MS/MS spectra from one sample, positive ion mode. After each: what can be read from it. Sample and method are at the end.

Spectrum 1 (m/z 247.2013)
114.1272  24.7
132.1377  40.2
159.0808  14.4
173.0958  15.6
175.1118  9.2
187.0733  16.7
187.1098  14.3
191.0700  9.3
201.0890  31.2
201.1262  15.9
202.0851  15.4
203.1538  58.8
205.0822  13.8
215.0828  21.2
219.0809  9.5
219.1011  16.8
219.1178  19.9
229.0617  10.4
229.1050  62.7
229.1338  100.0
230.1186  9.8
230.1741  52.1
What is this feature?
Composition C12H27N2O3+; not identified further. A better scan would help confirm this. Retention time: 196 s.

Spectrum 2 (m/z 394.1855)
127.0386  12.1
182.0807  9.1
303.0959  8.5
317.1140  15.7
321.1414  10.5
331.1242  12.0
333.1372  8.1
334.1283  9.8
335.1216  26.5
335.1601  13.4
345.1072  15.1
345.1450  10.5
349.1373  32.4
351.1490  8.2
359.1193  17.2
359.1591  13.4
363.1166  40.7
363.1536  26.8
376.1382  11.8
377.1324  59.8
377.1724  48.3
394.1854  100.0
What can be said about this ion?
Fragments with one fitting formula: 127.0386 C6H7O3+. Retention time: 205 s.

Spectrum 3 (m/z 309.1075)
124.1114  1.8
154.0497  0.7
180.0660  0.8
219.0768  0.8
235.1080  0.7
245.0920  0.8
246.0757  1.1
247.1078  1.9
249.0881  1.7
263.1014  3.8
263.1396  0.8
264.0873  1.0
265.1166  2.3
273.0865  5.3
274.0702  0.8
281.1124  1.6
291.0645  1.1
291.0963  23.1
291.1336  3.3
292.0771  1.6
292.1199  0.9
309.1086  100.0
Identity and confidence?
Precursor loses H2O to 291.0963, 2 H2O to 273.0865, CO2 to 265.1166, CH2O2 to 263.1014. Formula candidates: C14H17N2O6+ (54% of fragment height). Top candidate: [M+H]+ of C14H16N2O6. If C14H17N2O6+: fragments: 291.0963 C14H15N2O5+, 281.1124 C13H17N2O5+, 273.0865 C14H13N2O4+, 265.1166 C13H17N2O4+, 263.1014 C13H15N2O4+, 246.0757 C13H12NO4+, 124.1114 C8H14N+. Retention time: 65 s.

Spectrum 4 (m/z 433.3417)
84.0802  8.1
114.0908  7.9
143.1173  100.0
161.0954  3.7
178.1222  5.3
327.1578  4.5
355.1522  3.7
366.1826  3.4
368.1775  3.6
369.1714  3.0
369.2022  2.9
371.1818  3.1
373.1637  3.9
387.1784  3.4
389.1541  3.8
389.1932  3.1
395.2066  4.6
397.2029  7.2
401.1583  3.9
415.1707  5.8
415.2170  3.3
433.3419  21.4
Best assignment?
Fragments with one fitting formula: 143.1173 C7H15N2O+, 114.0908 C6H12NO+, 84.0802 C5H10N+. Formula candidates: C26H45N2O3+ (40% of fragment height). Retention time: 377 s.

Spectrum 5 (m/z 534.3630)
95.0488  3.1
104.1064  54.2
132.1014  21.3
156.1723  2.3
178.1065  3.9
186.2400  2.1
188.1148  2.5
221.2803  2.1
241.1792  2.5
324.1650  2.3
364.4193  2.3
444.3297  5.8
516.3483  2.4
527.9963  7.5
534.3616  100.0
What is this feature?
Tentative composition C27H52NO9+. Retention time: 525 s.
Peak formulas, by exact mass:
m/z 95.0488 C6H7O+
m/z 104.1064 C5H14NO+
m/z 132.1014 C6H14NO2+
m/z 178.1065 C7H16NO4+
m/z 241.1792 C14H25O3+
m/z 444.3297 C24H46NO6+ loss of C3H6O3
m/z 534.3616 C27H52NO9+ (precursor)

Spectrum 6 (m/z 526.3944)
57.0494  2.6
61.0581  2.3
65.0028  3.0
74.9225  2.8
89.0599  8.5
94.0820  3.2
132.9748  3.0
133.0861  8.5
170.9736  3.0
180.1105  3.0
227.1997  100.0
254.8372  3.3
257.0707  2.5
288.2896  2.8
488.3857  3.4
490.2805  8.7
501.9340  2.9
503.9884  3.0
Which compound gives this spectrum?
Tentative composition C26H56NO9+. This ion alone may not settle the call. Confidence 0.89. Retention time: 589 s.
Peak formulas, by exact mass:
m/z 89.0599 C4H9O2+
m/z 133.0861 C6H13O3+
m/z 227.1997 C14H27O2+

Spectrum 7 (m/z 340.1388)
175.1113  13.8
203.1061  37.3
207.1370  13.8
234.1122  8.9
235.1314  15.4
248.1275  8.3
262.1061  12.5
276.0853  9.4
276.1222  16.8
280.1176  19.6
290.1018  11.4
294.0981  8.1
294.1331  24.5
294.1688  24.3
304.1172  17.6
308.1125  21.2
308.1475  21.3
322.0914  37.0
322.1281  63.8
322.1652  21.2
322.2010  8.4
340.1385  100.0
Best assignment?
Composition C16H22NO7+; not identified further. Retention time: 191 s.

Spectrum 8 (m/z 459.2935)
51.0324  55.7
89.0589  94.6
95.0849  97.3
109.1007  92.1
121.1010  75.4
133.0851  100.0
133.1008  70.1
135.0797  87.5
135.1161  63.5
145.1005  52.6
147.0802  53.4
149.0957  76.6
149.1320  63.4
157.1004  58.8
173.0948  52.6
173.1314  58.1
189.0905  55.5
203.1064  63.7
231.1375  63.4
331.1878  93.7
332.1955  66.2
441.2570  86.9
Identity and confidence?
Tentative composition C22H44NaO8+. A better scan would help confirm this. Confidence 0.68. Retention time: 548 s.
Peak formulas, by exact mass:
m/z 89.0589 C4H9O2+
m/z 95.0849 C7H11+
m/z 109.1007 C8H13+
m/z 121.1010 C9H13+
m/z 133.0851 C6H13O3+
m/z 133.1008 C10H13+
m/z 135.0797 C9H11O+
m/z 135.1161 C10H15+
m/z 145.1005 C11H13+
m/z 147.0802 C10H11O+
m/z 149.0957 C10H13O+
m/z 149.1320 C11H17+
m/z 157.1004 C12H13+
m/z 173.0948 C12H13O+
m/z 173.1314 C13H17+
m/z 189.0905 C12H13O2+
m/z 203.1064 C13H15O2+
m/z 231.1375 C15H19O2+
Structure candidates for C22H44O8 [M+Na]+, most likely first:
CCCCCCCCCCOCCOCCOCCOCCOCCOCC(=O)O, p=17%
other, p=83%

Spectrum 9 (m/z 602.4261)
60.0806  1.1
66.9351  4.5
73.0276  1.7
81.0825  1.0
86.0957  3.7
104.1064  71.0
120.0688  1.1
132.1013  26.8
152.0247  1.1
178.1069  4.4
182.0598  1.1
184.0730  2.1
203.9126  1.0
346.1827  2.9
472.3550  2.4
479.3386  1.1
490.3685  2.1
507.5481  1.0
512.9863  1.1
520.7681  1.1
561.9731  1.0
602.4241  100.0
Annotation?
Fragments with one fitting formula: 132.1013 C6H14NO2+, 104.1064 C5H14NO+, 86.0957 C5H12N+. Retention time: 566 s.

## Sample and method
Source given for the study: environmental samples
Mass spectrometer: LTQ Orbitrap Elite
Sample: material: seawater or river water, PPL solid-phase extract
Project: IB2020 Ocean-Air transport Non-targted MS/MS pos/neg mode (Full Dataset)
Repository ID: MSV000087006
